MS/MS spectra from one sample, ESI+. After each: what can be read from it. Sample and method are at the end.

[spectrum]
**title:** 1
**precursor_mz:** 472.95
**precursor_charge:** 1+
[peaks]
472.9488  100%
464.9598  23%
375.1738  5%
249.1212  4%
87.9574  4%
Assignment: Reads as inorganic or metal-containing ion. Retention time: 1.2 min.

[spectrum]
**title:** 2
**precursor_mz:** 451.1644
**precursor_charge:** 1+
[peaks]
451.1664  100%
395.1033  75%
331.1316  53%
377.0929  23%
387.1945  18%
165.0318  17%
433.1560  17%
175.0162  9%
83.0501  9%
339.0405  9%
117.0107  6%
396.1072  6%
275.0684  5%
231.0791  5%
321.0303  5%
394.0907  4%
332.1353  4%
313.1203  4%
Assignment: Fragments with one fitting formula: 83.0501 C5H7O+. Retention time: 1.3 min.

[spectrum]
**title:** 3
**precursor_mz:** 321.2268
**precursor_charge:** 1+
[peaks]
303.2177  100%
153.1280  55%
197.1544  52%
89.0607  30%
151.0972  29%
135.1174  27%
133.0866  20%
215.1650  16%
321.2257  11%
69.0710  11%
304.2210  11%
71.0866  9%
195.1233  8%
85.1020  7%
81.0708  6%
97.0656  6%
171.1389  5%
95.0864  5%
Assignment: Fragments with one fitting formula: 171.1389 C10H19O2+, 153.1280 C10H17O+, 135.1174 C10H15+, 133.0866 C6H13O3+, 97.0656 C6H9O+, 95.0864 C7H11+, 89.0607 C4H9O2+, 85.1020 C6H13+, 81.0708 C6H9+, 71.0866 C5H11+. Possible markers: 133.0866 (polyethylene glycol unit), 89.0607 (polyethylene glycol unit). Retention time: 1.4 min.

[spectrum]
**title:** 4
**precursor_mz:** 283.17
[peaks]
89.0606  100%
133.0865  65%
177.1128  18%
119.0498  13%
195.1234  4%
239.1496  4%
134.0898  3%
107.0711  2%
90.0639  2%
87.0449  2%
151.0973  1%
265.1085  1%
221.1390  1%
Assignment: Fragments with one fitting formula: 133.0865 C6H13O3+, 89.0606 C4H9O2+. Possible markers: 133.0865 (polyethylene glycol unit), 89.0606 (polyethylene glycol unit). Retention time: 1.5 min.

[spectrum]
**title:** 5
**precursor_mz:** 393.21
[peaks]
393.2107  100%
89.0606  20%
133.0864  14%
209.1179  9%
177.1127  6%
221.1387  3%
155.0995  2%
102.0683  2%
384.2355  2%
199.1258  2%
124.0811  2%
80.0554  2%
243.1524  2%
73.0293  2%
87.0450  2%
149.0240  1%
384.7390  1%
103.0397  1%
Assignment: Fragments with one fitting formula: 133.0864 C6H13O3+, 89.0606 C4H9O2+, 87.0450 C4H7O2+, 73.0293 C3H5O2+. Possible markers: 133.0864 (polyethylene glycol unit), 89.0606 (polyethylene glycol unit). Retention time: 1.6 min.

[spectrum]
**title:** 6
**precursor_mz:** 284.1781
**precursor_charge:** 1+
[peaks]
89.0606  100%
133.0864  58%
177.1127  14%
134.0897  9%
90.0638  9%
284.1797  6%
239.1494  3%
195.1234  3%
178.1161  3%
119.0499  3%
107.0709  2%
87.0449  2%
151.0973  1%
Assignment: No confident match or formula. Retention time: 1.6 min.

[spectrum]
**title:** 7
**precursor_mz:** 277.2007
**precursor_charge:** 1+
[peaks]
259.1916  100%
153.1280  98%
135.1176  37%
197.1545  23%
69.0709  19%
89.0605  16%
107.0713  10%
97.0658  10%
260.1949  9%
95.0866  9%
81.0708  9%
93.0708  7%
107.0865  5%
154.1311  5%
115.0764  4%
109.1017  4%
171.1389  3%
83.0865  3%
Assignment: Fragments with one fitting formula: 135.1176 C10H15+, 107.0713 C4H11O3+, 95.0866 C7H11+, 93.0708 C7H9+, 89.0605 C4H9O2+, 81.0708 C6H9+. Possible markers: 89.0605 (polyethylene glycol unit). Retention time: 2.0 min.

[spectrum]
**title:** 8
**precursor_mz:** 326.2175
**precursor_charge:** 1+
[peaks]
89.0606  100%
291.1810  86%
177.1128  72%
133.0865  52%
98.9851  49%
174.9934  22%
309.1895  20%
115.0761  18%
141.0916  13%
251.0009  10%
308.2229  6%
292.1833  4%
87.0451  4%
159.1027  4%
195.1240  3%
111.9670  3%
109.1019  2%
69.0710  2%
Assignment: Fragments with one fitting formula: 133.0865 C6H13O3+, 115.0761 C6H11O2+, 89.0606 C4H9O2+. Possible markers: 133.0865 (polyethylene glycol unit), 89.0606 (polyethylene glycol unit). Retention time: 2.1 min.

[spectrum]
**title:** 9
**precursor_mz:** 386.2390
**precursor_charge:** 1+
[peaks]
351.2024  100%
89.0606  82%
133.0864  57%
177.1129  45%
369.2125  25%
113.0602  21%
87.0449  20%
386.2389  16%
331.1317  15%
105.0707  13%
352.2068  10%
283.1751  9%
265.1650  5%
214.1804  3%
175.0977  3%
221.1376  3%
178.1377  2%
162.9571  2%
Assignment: Fragments with one fitting formula: 133.0864 C6H13O3+, 113.0602 C6H9O2+, 105.0707 C8H9+, 89.0606 C4H9O2+, 87.0449 C4H7O2+. Possible markers: 133.0864 (polyethylene glycol unit), 89.0606 (polyethylene glycol unit). Retention time: 2.3 min.

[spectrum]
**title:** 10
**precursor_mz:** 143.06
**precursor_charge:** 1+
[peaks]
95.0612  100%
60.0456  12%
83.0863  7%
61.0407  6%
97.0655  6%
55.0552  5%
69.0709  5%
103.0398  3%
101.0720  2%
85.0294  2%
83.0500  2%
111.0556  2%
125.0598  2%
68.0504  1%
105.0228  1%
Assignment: Fragments with one fitting formula: 97.0655 C6H9O+, 95.0612 C5H7N2+, 69.0709 C5H9+. Retention time: 2.4 min.

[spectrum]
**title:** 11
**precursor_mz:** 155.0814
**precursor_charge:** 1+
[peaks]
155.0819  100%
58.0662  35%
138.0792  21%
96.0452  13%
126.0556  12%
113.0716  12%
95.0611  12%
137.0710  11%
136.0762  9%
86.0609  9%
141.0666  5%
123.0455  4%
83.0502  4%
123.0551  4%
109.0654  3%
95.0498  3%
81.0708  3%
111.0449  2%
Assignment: Fragments with one fitting formula: 141.0666 C6H9N2O2+, 126.0556 C6H8NO2+, 113.0716 C5H9N2O+, 111.0449 C6H7O2+, 109.0654 C7H9O+, 96.0452 C5H6NO+, 95.0611 C5H7N2+, 95.0498 C6H7O+, 86.0609 C4H8NO+, 83.0502 C5H7O+, 81.0708 C6H9+. Retention time: 2.5 min.

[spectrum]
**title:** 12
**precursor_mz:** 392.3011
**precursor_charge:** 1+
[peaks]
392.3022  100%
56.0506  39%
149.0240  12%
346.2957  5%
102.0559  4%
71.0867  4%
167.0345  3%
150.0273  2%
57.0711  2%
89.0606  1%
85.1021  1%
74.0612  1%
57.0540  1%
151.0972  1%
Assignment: Fragments with one fitting formula: 102.0559 C4H8NO2+. Retention time: 2.5 min.

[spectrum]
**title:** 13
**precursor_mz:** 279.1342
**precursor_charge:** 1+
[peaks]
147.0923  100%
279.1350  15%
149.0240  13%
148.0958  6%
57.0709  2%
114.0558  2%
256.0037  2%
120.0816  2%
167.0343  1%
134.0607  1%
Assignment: Fragments with one fitting formula: 147.0923 C9H11N2+. Retention time: 2.5 min.

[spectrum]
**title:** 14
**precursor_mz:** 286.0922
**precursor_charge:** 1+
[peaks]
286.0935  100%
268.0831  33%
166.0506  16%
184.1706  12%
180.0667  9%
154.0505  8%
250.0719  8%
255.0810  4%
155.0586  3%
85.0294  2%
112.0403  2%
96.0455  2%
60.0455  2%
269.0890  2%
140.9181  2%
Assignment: Fragments with one fitting formula: 154.0505 C7H8NO3+, 112.0403 C5H6NO2+, 96.0455 C5H6NO+, 85.0294 C4H5O2+. Retention time: 2.9 min.

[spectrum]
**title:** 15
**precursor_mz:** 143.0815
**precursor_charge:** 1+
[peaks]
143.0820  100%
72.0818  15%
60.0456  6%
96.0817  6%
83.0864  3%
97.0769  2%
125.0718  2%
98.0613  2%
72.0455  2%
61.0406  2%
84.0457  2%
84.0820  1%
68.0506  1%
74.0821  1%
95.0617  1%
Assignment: Fragments with one fitting formula: 125.0718 C6H9N2O+, 97.0769 C5H9N2+, 96.0817 C6H10N+, 72.0818 C4H10N+, 72.0455 C3H6NO+. Retention time: 3.0 min.

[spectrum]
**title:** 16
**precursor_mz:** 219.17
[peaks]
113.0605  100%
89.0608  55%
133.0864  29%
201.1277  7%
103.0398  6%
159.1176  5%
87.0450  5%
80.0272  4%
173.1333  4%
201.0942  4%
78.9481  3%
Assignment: Fragments with one fitting formula: 133.0864 C6H13O3+, 103.0398 C4H7O3+, 89.0608 C4H9O2+. Possible markers: 133.0864 (polyethylene glycol unit), 89.0608 (polyethylene glycol unit). Retention time: 3.2 min.

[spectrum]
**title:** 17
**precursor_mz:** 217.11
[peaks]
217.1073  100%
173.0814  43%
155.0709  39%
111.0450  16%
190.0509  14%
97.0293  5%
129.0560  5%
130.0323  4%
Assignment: No annotation. Retention time: 3.3 min.

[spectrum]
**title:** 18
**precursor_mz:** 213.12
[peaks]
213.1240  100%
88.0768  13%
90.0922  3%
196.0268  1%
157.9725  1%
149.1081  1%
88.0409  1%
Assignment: Fragments with one fitting formula: 90.0922 C4H12NO+. Retention time: 3.8 min.

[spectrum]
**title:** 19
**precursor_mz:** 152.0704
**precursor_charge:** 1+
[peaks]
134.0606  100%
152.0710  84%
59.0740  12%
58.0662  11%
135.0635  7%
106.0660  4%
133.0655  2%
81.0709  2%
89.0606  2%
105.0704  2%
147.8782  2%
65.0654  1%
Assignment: Not annotated. Retention time: 3.8 min.

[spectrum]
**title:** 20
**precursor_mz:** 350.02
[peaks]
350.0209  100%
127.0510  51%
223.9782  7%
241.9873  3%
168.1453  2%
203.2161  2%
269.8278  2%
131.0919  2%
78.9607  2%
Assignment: Fragments with one fitting formula: 127.0510 C5H7N2O2+. Retention time: 4.3 min.

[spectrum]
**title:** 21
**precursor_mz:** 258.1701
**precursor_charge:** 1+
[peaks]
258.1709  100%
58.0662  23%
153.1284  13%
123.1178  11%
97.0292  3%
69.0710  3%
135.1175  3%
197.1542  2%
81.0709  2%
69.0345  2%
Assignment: Fragments with one fitting formula: 153.1284 C10H17O+, 135.1175 C10H15+, 123.1178 C9H15+, 97.0292 C5H5O2+, 81.0709 C6H9+, 69.0345 C4H5O+. Retention time: 5.3 min.

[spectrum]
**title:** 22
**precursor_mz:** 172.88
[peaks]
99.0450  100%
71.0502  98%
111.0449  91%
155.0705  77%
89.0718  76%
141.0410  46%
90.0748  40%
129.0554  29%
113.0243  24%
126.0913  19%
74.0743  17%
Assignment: No confident match or formula. Retention time: 5.3 min.

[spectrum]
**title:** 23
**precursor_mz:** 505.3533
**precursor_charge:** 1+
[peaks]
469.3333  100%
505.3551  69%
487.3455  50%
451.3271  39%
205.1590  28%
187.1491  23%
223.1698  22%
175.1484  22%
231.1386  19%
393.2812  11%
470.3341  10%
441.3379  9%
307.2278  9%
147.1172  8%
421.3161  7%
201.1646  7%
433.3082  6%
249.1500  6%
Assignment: Fragments with one fitting formula: 147.1172 C11H15+. Retention time: 5.7 min.

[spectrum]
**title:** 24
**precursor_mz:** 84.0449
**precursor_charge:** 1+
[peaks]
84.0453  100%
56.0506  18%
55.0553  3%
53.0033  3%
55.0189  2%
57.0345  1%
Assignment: No annotation. Retention time: 5.8 min.

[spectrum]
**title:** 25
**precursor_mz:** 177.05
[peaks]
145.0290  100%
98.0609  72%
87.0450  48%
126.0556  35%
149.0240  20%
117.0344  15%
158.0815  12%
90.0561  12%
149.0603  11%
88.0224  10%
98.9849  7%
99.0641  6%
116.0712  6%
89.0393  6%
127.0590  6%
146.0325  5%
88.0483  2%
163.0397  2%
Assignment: Fragments with one fitting formula: 126.0556 C6H8NO2+, 98.0609 C5H8NO+, 90.0561 C3H8NO2+, 89.0393 C7H5+. Retention time: 5.8 min.

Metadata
Sample origin: Geodermatophilaceae_bacterium
Mass spectrometer: Q Exactive
Preparation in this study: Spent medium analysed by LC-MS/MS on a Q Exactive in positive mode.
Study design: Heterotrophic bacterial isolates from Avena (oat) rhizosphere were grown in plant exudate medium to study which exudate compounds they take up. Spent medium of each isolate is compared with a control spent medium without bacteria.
Strain: URHB0062
Treatment: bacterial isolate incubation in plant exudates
Material: spent medium
Method: Q Exactive, positive mode, LC-MS/MS
Project: Avena isolates exudates uptake
MassIVE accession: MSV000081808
